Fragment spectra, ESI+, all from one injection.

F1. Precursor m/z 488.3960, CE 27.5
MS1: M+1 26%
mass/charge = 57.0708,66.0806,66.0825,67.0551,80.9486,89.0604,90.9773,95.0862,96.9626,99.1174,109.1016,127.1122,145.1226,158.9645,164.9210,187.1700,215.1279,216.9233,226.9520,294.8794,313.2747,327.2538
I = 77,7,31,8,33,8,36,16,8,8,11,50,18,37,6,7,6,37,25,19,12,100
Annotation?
Tentative composition C27H54NO6+. Eluted at 6.2 min.
Annotated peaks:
- 327.2538: C19H35O4+
- 313.2747: C19H37O3+
- 215.1279: C11H19O4+
- 187.1700: C11H23O2+
- 145.1226: C8H17O2+
- 127.1122: C8H15O+
- 109.1016: C8H13+
- 99.1174: C7H15+
- 95.0862: C7H11+
- 67.0551: C5H7+
- 57.0708: C4H9+

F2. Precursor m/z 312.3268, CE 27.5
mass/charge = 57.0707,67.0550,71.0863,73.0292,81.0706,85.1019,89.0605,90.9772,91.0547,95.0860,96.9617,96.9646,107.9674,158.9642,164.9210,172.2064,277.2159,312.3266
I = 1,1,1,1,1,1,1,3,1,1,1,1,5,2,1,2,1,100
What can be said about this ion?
By mass alone: 172.2064 C11H26N+, 95.0860 C7H11+, 91.0547 C7H7+, 89.0605 C4H9O2+, 85.1019 C6H13+, 81.0706 C6H9+. The spectrum may be mixed. Eluted at 6.1 min.

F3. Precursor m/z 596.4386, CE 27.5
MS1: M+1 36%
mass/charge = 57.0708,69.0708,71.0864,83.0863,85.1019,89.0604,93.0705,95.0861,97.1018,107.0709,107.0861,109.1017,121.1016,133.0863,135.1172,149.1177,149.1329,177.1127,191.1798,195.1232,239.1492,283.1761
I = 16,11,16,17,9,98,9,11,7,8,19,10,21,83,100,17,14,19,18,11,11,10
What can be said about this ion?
Tentative composition C30H62NO10+. Confidence 0.52. Eluted at 6.2 min.
Annotated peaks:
- 283.1761: C12H27O7+
- 239.1492: C10H23O6+
- 195.1232: C8H19O5+
- 191.1798: C14H23+
- 177.1127: C8H17O4+
- 149.1329: C11H17+
- 149.1177: C7H17O3+
- 135.1172: C10H15+
- 133.0863: C6H13O3+
- 121.1016: C9H13+
- 109.1017: C8H13+
- 107.0861: C8H11+
- 107.0709: C4H11O3+
- 97.1018: C7H13+
- 95.0861: C7H11+
- 93.0705: C7H9+
- 89.0604: C4H9O2+
- 85.1019: C6H13+
- 83.0863: C6H11+
- 71.0864: C5H11+
- 69.0708: C5H9+
- 57.0708: C4H9+

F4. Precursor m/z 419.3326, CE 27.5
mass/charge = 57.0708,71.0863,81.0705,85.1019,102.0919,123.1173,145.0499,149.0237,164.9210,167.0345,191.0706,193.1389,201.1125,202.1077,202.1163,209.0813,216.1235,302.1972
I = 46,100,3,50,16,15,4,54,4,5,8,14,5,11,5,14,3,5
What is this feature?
Likely multiply charged ion. Another ion of the same compound would help confirm this. Confidence 0.90. The spectrum may be mixed. Eluted at 6.2 min.

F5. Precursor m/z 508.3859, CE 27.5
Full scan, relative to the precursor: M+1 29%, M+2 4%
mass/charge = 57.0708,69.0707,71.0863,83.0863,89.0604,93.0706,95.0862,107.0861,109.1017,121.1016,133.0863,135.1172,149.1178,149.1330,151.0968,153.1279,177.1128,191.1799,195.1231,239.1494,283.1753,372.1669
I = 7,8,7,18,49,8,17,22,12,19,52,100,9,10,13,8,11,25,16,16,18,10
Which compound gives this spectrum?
Ion C26H54NO8+, likely [M+NH4]+ of C26H50O8; structure open. Confidence 0.77. Eluted at 6.1 min.
Annotated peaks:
- 283.1753: C12H27O7+
- 239.1494: C10H23O6+
- 195.1231: C8H19O5+
- 191.1799: C14H23+
- 177.1128: C8H17O4+
- 153.1279: C10H17O+
- 151.0968: C6H15O4+
- 149.1330: C11H17+
- 149.1178: C7H17O3+
- 135.1172: C10H15+
- 133.0863: C6H13O3+
- 121.1016: C9H13+
- 109.1017: C8H13+
- 107.0861: C8H11+
- 95.0862: C7H11+
- 93.0706: C7H9+
- 89.0604: C4H9O2+
- 83.0863: C6H11+
- 71.0863: C5H11+
- 69.0707: C5H9+
- 57.0708: C4H9+

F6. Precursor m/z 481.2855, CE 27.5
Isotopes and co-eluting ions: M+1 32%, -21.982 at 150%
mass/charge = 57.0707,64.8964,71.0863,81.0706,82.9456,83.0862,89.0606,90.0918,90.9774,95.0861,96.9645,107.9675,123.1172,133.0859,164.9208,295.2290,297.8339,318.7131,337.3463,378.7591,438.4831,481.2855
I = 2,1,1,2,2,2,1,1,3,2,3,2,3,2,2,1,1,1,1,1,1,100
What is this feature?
Tentative composition C28H43NaO3P+. Another ion of the same compound would help confirm this. Eluted at 6.2 min.

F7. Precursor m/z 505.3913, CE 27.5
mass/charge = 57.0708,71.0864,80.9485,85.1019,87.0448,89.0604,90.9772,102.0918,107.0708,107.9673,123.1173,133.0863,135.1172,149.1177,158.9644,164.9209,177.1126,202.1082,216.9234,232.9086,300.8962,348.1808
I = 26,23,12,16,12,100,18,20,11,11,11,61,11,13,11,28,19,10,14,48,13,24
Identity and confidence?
By mass alone: 149.1177 C7H17O3+, 135.1172 C10H15+, 133.0863 C6H13O3+, 123.1173 C9H15+, 107.0708 C4H11O3+, 102.0918 C5H12NO+, 89.0604 C4H9O2+, 87.0448 C4H7O2+, 85.1019 C6H13+. Commonly read as 133.0863 (polyethylene glycol unit), 89.0604 (polyethylene glycol unit), though other structures fit. The spectrum may be mixed. Eluted at 6.1 min.

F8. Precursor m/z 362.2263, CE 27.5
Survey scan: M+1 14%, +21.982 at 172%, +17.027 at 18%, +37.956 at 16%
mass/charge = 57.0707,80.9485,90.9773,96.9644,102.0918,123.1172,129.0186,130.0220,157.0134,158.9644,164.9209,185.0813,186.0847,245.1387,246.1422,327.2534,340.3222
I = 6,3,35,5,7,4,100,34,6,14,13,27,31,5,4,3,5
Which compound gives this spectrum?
Likely Tributyl citrate, CCCCOC(=O)CC(O)(CC(=O)OCCCC)C(=O)OCCCC (C18H32O7, [M+H]+). Likely class: Carboxylic acids and derivatives. The selected precursor is its M+1 isotope peak. Confidence 0.77. Eluted at 6.2 min.

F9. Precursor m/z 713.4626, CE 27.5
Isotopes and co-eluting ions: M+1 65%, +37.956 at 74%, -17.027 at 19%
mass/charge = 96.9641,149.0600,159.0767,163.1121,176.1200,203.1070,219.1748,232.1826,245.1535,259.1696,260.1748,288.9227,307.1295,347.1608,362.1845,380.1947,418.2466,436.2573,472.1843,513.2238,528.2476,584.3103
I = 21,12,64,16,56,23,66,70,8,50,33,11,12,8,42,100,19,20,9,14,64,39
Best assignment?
By mass alone: 163.1121 C11H15O+, 159.0767 C6H11N2O3+. Eluted at 6.1 min.

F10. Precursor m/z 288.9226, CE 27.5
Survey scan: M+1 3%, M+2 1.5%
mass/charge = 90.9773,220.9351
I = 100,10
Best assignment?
Likely inorganic or metal-containing ion. This scan alone may not settle the call. Confidence 0.78. Eluted at 6.1 min.

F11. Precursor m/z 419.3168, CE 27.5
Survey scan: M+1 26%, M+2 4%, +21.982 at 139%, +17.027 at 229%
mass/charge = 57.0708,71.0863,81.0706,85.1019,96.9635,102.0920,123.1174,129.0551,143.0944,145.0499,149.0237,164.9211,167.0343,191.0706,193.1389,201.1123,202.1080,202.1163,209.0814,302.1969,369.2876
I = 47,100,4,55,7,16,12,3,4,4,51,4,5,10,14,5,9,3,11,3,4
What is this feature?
By mass alone: 123.1174 C9H15+, 102.0920 C5H12NO+, 85.1019 C6H13+. Eluted at 6.2 min.

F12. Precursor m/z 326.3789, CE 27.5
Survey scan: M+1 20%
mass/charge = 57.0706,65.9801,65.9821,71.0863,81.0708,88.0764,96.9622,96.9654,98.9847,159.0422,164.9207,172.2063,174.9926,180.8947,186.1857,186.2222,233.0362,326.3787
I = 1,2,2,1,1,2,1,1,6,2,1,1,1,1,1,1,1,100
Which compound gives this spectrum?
Tentative composition C22H48N+. Eluted at 6.2 min.

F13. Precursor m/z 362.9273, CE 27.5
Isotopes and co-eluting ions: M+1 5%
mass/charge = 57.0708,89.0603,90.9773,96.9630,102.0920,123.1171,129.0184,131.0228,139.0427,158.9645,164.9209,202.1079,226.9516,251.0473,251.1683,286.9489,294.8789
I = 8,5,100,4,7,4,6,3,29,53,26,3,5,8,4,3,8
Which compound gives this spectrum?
Reads as salt cluster ion (C5H5O10Na6+). Confidence 0.94. Eluted at 6.2 min.

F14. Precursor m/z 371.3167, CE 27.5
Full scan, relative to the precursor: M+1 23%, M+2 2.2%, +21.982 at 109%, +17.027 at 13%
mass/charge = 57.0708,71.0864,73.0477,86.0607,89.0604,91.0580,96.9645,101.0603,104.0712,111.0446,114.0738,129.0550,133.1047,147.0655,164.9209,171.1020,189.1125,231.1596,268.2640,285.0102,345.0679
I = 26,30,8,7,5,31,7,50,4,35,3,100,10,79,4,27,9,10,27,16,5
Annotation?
Likely Di(2-ethylhexyl) adipate, CCCCC(CC)COC(=O)CCCCC(=O)OCC(CC)CCCC (C22H42O4, [M+H]+). Likely class: Fatty Acyls. Confidence 0.85. Eluted at 6.2 min.
Annotated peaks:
- 231.1596: C12H23O4+
- 189.1125: C9H17O4+
- 171.1020: C9H15O3+
- 147.0655: C6H11O4+
- 129.0550: C6H9O3+
- 111.0446: C6H7O2+
- 101.0603: C5H9O2+
- 71.0864: C5H11+
- 57.0708: C4H9+ (*CCCC)
Structure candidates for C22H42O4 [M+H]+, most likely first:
- Di(2-ethylhexyl) adipate, CCCCC(CC)COC(=O)CCCCC(=O)OCC(CC)CCCC (0.85)
- none of these (0.15)

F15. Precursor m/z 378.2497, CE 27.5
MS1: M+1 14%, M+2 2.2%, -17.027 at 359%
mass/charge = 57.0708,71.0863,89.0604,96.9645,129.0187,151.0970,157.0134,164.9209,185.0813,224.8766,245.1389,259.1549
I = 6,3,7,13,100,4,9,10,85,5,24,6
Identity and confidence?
Likely Tributyl citrate, CCCCOC(=O)CC(O)(CC(=O)OCCCC)C(=O)OCCCC (C18H32O7, [M+NH4]+). Confidence 0.72. Eluted at 6.2 min.
Annotated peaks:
- 259.1549: C13H23O5+
- 245.1389: C12H21O5+ (*C(O)(CC(=O)OCCCC)C(=O)OCCCC)
- 185.0813: C9H13O4+
- 157.0134: C6H5O5+
- 129.0187: C5H5O4+
- 89.0604: C4H9O2+
- 57.0708: C4H9+ (*CCCC)
Structure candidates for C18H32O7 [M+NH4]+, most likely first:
- Tributyl citrate, CCCCOC(=O)CC(O)(CC(=O)OCCCC)C(=O)OCCCC (0.72)
- tris(2-methylpropyl) 2-hydroxypropane-1,2,3-tricarboxylate, CC(C)COC(=O)CC(O)(CC(=O)OCC(C)C)C(=O)OCC(C)C (0.05)
- dibutyl 2-(1-butylperoxyethenyl)-2-hydroxybutanedioate, C=C(OOCCCC)C(O)(CC(=O)OCCCC)C(=O)OCCCC (0.03)
- none of these (0.20)

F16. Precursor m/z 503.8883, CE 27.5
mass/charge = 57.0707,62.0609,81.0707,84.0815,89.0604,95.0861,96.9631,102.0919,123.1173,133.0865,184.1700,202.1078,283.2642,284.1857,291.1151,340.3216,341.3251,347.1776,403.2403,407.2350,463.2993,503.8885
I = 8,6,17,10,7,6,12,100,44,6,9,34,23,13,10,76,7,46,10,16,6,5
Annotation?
By mass alone: 133.0865 C6H13O3+, 123.1173 C9H15+, 102.0919 C5H12NO+, 95.0861 C7H11+, 89.0604 C4H9O2+, 84.0815 C5H10N+. The spectrum may be mixed. Eluted at 6.1 min.

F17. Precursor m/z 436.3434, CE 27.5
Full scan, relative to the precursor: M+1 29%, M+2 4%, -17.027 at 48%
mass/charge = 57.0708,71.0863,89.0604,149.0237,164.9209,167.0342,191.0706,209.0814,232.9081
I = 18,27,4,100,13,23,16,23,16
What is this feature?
Tentatively Diisononyl phthalate, CC(C)CCCCCCOC(=O)c1ccccc1C(=O)OCCCCCCC(C)C or a related isomer (C26H42O4, [M+NH4]+). Likely class: Benzene and substituted derivatives. Confidence 0.68. Eluted at 6.2 min.
Annotated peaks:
- 209.0814: C11H13O4+
- 191.0706: C11H11O3+
- 167.0342: C8H7O4+
- 149.0237: C8H5O3+
- 71.0863: C5H11+
- 57.0708: C4H9+
Structure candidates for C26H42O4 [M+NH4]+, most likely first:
- Diisononyl phthalate, CC(C)CCCCCCOC(=O)c1ccccc1C(=O)OCCCCCCC(C)C (0.27)
- 3-O-pentadecyl 1-O-propyl benzene-1,3-dicarboxylate, CCCCCCCCCCCCCCCOC(=O)c1cccc(C(=O)OCCC)c1 (0.03)
- Dinonyl phthalate, CCCCCCCCCOC(=O)c1ccccc1C(=O)OCCCCCCCCC (0.03)
- Octyl decyl phthalate, CCCCCCCCCCOC(=O)c1ccccc1C(=O)OCCCCCCCC (0.03)
- none of these (0.64)

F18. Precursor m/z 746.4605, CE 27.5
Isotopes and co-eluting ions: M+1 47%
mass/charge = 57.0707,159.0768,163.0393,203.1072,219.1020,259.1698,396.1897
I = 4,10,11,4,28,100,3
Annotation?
By mass alone: 159.0768 C6H11N2O3+. Tentative formulas, best first: C40H64N3O10+ 0.34. Eluted at 6.1 min.

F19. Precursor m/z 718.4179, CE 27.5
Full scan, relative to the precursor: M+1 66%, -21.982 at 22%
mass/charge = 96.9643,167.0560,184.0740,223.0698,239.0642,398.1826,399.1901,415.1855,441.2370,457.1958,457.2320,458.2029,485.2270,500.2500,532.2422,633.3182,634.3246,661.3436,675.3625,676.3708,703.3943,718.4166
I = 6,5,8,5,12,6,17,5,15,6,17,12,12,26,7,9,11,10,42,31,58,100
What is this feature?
Losses from the precursor: C3H6 to 676.3708. Tentative formulas, best first: C39H60NO11+ 0.60. If C39H60NO11+: fragment formulas: 676.3708 C36H54NO11+, 634.3246 C33H48NO11+, 500.2500 C24H38NO10+, 458.2029 C21H32NO10+, 398.1826 C19H28NO8+, 167.0560 C5H11O6+. Eluted at 6.1 min.

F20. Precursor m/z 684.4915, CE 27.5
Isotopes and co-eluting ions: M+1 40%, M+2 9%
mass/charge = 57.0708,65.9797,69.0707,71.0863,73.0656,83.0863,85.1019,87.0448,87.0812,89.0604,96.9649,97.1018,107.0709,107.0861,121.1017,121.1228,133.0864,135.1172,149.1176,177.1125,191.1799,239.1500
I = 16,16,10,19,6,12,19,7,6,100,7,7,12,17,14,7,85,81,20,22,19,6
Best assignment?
Tentative composition C34H70NO12+. Confidence 0.70. Eluted at 6.2 min.
Annotated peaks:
- 239.1500: C10H23O6+
- 191.1799: C14H23+
- 177.1125: C8H17O4+
- 149.1176: C7H17O3+
- 135.1172: C10H15+
- 133.0864: C6H13O3+
- 121.1017: C9H13+
- 107.0861: C8H11+
- 107.0709: C4H11O3+
- 97.1018: C7H13+
- 89.0604: C4H9O2+
- 87.0812: C5H11O+
- 87.0448: C4H7O2+
- 85.1019: C6H13+
- 83.0863: C6H11+
- 73.0656: C4H9O+
- 71.0863: C5H11+
- 69.0707: C5H9+
- 57.0708: C4H9+
Structure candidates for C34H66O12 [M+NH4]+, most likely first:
- CC(C)CC(C)(C#CC(C)(CC(C)C)OCCOCCOCCOCCOCCO)OCCOCCOCCOCCOCCO (0.35)
- none of these (0.65)

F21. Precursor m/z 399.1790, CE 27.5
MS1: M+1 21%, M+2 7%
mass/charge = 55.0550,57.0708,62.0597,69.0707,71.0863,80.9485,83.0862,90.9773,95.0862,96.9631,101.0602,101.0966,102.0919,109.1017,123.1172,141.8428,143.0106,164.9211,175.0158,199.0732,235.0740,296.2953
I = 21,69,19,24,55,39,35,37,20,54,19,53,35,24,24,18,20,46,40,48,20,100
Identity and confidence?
Composition C18H32KO7+; not identified further. Likely class: Carboxylic acids and derivatives. Another ion of the same compound would help confirm this. Confidence 0.97. Eluted at 6.1 min.
Annotated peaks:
- 235.0740: C11H16KO3+
- 199.0732: C8H16KO3+
- 175.0158: C8H8KO2+
- 143.0106: C4H8KO3+
- 123.1172: C9H15+
- 109.1017: C8H13+
- 101.0966: C6H13O+
- 101.0602: C5H9O2+
- 95.0862: C7H11+
- 83.0862: C6H11+
- 71.0863: C5H11+
- 69.0707: C5H9+
- 57.0708: C4H9+
- 55.0550: C4H7+

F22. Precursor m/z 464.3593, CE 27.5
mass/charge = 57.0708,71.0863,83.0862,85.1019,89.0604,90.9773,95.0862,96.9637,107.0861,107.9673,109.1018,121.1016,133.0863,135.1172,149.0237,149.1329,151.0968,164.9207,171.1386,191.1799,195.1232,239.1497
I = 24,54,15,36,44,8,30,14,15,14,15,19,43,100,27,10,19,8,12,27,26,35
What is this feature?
Tentative composition C24H50NO7+. This spectrum alone may not be enough to confirm it. Confidence 0.81. The spectrum may be mixed. Eluted at 6.1 min.
Annotated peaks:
- 239.1497: C10H23O6+
- 195.1232: C8H19O5+
- 191.1799: C14H23+
- 171.1386: C10H19O2+
- 151.0968: C6H15O4+
- 149.1329: C11H17+
- 149.0237: C8H5O3+
- 135.1172: C10H15+
- 121.1016: C9H13+
- 109.1018: C8H13+
- 107.0861: C8H11+
- 95.0862: C7H11+
- 85.1019: C6H13+
- 83.0862: C6H11+
- 71.0863: C5H11+
- 57.0708: C4H9+
Structure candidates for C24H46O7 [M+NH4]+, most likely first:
- Tetraethylene glycol di(2-ethylhexanoate), CCCCC(CC)C(=O)OCCOCCOCCOCCOC(=O)C(CC)CCCC (0.48)
- 2-[2-[2-(2-octanoyloxyethoxy)ethoxy]ethoxy]ethyl octanoate, CCCCCCCC(=O)OCCOCCOCCOCCOC(=O)CCCCCCC (0.03)
- none of these (0.49)

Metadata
Organism or sample type: Homo sapiens
Mass spectrometer: Thermo Q Exactive Orbitrap
Preparation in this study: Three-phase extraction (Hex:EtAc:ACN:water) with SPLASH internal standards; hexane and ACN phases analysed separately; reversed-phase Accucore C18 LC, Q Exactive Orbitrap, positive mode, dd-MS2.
Clinical group: healthy
Extract: acetonitrile phase (polar lipids)
Material: adipose tissue
This injection: extraction phase: ACN; sample source: Gluteal WAT
Dataset: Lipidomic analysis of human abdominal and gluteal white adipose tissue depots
